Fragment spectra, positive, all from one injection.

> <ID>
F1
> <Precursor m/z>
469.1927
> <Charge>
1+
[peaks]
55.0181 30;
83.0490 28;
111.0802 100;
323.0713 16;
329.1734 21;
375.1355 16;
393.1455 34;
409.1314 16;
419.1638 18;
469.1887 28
Low-mass fragments fit 111.0802 C7H11O+, 83.0490 C5H7O+, 55.0181 C3H3O+. No formula scored well. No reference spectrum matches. tR 6.4 min.

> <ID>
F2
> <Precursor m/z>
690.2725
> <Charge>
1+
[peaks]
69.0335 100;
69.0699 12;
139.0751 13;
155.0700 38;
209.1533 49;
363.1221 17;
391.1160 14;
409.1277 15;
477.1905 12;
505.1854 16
Low-mass fragments fit 155.0700 C8H11O3+, 69.0699 C5H9+, 69.0335 C4H5O+. No formula scored well. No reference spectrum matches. tR 6.4 min.

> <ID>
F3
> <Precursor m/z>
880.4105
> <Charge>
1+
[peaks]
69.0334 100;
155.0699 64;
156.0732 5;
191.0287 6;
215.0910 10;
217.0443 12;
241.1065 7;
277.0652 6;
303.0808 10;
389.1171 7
Low-mass fragments fit 155.0699 C8H11O3+, 69.0334 C4H5O+. No formula scored well. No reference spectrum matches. tR 6.4 min.

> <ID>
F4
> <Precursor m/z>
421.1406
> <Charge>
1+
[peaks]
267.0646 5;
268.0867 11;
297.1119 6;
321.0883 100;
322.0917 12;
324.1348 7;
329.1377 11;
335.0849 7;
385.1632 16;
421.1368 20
Losses from the precursor: HCl to 385.1632. No formula scored well. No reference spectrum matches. tR 6.4 min.

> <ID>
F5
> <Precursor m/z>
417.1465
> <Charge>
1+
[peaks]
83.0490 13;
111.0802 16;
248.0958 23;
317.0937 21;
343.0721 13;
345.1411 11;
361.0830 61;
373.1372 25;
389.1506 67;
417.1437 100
Losses from the precursor: CO to 389.1506, C4H8 to 361.0830. Low-mass fragments fit 111.0802 C7H11O+, 83.0490 C5H7O+. No formula scored well. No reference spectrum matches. tR 6.4 min.

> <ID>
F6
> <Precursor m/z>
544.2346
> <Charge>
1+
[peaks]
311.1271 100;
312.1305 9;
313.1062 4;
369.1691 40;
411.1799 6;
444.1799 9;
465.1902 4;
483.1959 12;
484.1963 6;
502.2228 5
No formula scored well. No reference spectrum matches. tR 6.4 min.

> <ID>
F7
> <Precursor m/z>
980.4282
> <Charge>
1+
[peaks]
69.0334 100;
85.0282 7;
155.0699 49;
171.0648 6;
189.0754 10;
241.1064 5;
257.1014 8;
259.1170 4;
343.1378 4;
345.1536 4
Low-mass fragments fit 155.0699 C8H11O3+, 85.0282 C4H5O2+, 69.0334 C4H5O+. No formula scored well. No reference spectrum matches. tR 6.5 min.

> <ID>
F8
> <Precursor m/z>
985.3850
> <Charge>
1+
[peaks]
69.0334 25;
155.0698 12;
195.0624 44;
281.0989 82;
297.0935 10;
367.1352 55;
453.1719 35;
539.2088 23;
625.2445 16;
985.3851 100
Low-mass fragments fit 155.0698 C8H11O3+, 69.0334 C4H5O+. No formula scored well. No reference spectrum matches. tR 6.5 min.

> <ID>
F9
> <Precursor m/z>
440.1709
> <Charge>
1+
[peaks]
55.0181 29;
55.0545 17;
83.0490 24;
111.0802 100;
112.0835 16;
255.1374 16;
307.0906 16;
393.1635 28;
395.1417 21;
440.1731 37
Low-mass fragments fit 111.0802 C7H11O+, 83.0490 C5H7O+, 55.0545 C4H7+, 55.0181 C3H3O+. No formula scored well. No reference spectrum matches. tR 6.5 min.

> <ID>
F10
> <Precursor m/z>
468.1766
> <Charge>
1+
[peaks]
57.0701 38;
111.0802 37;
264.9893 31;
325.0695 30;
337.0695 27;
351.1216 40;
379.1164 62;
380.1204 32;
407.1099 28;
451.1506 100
Losses from the precursor: NH3 to 451.1506. Low-mass fragments fit 111.0802 C7H11O+, 57.0701 C4H9+. No formula scored well. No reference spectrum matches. tR 6.5 min.

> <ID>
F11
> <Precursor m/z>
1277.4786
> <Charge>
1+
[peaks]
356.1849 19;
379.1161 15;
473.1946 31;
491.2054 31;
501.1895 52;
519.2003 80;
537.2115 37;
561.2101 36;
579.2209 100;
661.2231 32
Ion formula C68H77O24+; adduct and structure open. This ion alone may not settle the call. tR 6.6 min.
Peaks: 519.2003: C30H31O8+; 501.1895: C30H29O7+; 491.2054: C29H31O7+; 473.1946: C29H29O6+; 379.1161: C22H19O6+

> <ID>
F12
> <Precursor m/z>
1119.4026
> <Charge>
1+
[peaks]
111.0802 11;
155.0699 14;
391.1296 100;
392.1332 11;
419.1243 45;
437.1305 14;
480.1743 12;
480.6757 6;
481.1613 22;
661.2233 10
Low-mass fragments fit 155.0699 C8H11O3+, 111.0802 C7H11O+. No formula scored well. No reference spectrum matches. tR 6.6 min.

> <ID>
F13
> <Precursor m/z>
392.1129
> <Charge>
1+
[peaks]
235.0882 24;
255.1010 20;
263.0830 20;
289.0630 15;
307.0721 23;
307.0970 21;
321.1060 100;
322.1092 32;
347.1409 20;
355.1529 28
No formula scored well. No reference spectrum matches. tR 6.6 min.

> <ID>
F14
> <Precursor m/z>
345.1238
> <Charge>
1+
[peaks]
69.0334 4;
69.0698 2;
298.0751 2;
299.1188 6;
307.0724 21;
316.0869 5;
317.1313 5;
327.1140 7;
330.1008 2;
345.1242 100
Losses from the precursor: H2O to 327.1140, CH2O2 to 299.1188. Low-mass fragments fit 69.0698 C5H9+, 69.0334 C4H5O+. No formula scored well. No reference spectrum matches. tR 6.7 min.

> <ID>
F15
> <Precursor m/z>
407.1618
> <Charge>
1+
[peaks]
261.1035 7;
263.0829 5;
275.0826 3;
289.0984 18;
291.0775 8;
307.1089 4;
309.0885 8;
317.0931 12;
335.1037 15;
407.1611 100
Losses from the precursor: C6H10O4 to 261.1035. No formula scored well. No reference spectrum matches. tR 6.7 min.

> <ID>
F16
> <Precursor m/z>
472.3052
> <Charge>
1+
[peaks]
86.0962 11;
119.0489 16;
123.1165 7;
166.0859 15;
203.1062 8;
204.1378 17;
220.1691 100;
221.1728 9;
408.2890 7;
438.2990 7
Ion formula probably C28H42NO5+. tR 6.8 min.
Peaks: 408.2890: C27H38NO2+ loss of CH2O2 + H2O; 220.1691: C14H22NO+; 204.1378: C13H18NO+; 203.1062: C13H15O2+; 166.0859: C9H12NO2+; 123.1165: C9H15+; 119.0489: C8H7O+; 86.0962: C5H12N+

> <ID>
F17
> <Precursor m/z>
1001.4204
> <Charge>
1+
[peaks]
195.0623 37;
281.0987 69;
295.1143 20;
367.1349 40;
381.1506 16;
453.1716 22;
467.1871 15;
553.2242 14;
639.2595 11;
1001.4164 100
Ion formula probably C45H70NaO23+. tR 6.8 min.
Peaks: 1001.4164: precursor; 639.2595: C29H44NaO14+; 553.2242: C25H38NaO12+; 467.1871: C21H32NaO10+; 453.1716: C20H30NaO10+; 381.1506: C17H26NaO8+; 367.1349: C16H24NaO8+; 295.1143: C13H20NaO6+; 281.0987: C12H18NaO6+; 195.0623: C8H12NaO4+

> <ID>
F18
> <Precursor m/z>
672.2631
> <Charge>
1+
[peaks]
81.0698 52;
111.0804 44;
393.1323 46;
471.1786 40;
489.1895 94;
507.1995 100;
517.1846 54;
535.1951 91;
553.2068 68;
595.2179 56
Ion formula probably C34H42NO13+. tR 6.8 min.
Peaks: 595.2179: C32H35O11+ loss of C2H7NO2; 553.2068: C30H33O10+ loss of C4H9NO3; 535.1951: C30H31O9+ loss of C4H11NO4; 507.1995: C29H31O8+ loss of C5H11NO5; 489.1895: C29H29O7+ loss of C5H13NO6; 393.1323: C23H21O6+; 111.0804: C7H11O+; 81.0698: C6H9+

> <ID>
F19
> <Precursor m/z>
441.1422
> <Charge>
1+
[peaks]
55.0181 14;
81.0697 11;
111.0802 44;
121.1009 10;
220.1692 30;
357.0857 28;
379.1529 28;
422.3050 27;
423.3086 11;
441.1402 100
Low-mass fragments fit 121.1009 C9H13+, 111.0802 C7H11O+, 81.0697 C6H9+, 55.0181 C3H3O+. No formula scored well. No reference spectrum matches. tR 6.8 min.

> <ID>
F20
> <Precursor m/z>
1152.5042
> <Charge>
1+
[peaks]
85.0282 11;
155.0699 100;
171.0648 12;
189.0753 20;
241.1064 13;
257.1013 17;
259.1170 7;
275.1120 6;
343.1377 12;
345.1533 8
Low-mass fragments fit 155.0699 C8H11O3+, 85.0282 C4H5O2+. No formula scored well. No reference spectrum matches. tR 6.9 min.

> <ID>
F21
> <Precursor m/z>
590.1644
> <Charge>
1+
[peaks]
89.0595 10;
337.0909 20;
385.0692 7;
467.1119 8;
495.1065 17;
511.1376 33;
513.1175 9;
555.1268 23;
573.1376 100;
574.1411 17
Ion formula probably C31H28NO11+. tR 6.9 min.
Peaks: 573.1376: C31H25O11+ loss of NH3; 555.1268: C31H23O10+ loss of H2O + NH3; 513.1175: C29H21O9+ loss of C2H7NO2; 511.1376: C30H23O8+ loss of CH5NO3; 495.1065: C29H19O8+ loss of C2H9NO3; 467.1119: C28H19O7+ loss of C3H9NO4; 385.0692: C23H13O6+; 337.0909: C16H17O8+; 89.0595: C4H9O2+

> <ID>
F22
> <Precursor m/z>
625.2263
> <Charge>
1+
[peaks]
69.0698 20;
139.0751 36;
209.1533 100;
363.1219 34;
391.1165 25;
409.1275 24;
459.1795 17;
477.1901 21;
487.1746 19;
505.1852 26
Ion C33H37O12+, likely [M+H]+ of C33H36O12; structure open. tR 6.9 min.
Peaks: 505.1852: C29H29O8+ loss of C4H8O4; 487.1746: C29H27O7+ loss of C4H10O5; 477.1901: C28H29O7+ loss of C5H8O5; 459.1795: C28H27O6+ loss of C5H10O6; 409.1275: C23H21O7+; 391.1165: C23H19O6+; 363.1219: C22H19O5+; 209.1533: C13H21O2+; 139.0751: C8H11O2+; 69.0698: C5H9+

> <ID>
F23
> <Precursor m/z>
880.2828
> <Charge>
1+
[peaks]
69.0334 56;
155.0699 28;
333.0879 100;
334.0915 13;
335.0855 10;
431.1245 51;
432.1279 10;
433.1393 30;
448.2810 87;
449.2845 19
Low-mass fragments fit 155.0699 C8H11O3+, 69.0334 C4H5O+. No formula scored well. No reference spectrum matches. tR 6.9 min.

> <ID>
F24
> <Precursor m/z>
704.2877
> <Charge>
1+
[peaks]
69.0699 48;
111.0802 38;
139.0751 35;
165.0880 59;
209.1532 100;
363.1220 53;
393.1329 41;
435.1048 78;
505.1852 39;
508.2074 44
Low-mass fragments fit 111.0802 C7H11O+, 69.0699 C5H9+. No formula scored well. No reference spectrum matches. tR 6.9 min.

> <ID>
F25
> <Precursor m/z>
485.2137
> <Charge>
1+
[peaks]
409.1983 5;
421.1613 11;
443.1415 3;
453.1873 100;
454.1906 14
Ion formula probably C25H34NaO8+. tR 6.9 min.
Peaks: 453.1873: C24H30NaO7+ loss of CH4O

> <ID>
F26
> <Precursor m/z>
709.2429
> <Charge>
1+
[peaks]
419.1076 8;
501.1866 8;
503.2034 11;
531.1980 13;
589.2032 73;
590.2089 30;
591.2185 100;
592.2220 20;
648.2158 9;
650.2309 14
Formula candidates: C32H41N2O16+ (100% of fragment height). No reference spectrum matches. tR 6.9 min.

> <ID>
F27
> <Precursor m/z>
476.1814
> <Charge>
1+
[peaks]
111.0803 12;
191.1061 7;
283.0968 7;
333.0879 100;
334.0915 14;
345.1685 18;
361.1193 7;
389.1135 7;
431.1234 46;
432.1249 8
Losses from the precursor: C2H7N to 431.1234. Low-mass fragments fit 111.0803 C7H11O+. Formula candidates: C24H31NO7P+ (79% of fragment height). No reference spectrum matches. tR 6.9 min.

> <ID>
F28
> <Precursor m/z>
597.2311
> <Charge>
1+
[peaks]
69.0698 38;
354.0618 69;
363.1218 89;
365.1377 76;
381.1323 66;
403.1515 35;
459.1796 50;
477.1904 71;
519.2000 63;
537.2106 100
Ion C32H37O11+, likely [M+H]+ of C32H36O11; structure open. tR 6.9 min.
Peaks: 537.2106: C30H33O9+ loss of C2H4O2; 519.2000: C30H31O8+ loss of C2H6O3; 477.1904: C28H29O7+ loss of C4H8O4; 459.1796: C28H27O6+ loss of C4H10O5; 403.1515: C25H23O5+ loss of C7H14O6; 381.1323: C22H21O6+; 365.1377: C22H21O5+; 363.1218: C22H19O5+; 69.0698: C5H9+

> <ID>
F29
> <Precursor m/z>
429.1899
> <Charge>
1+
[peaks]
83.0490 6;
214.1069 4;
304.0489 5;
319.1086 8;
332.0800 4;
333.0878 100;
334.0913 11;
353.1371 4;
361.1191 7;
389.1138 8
Ion formula C24H29O7+; adduct and structure open. This ion alone may not settle the call. Some main peaks are unassigned, so the spectrum may be mixed. tR 6.9 min.

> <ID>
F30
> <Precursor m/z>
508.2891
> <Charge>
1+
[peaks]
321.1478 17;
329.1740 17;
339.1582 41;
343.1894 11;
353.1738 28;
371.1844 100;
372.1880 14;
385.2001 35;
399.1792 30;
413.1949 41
No formula scored well. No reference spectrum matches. tR 6.9 min.

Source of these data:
Organism or sample type: Alternaria
MS platform: Q Exactive
Sample metadata: time: 3 weeks; extract: ethyl acetate; material: fungal culture extract; method: C18 reverse phase, positive ESI, Q Exactive
Dataset: Chemical and Genetic Fungal Diversity
Tags: LCMS, ALTERNARIA
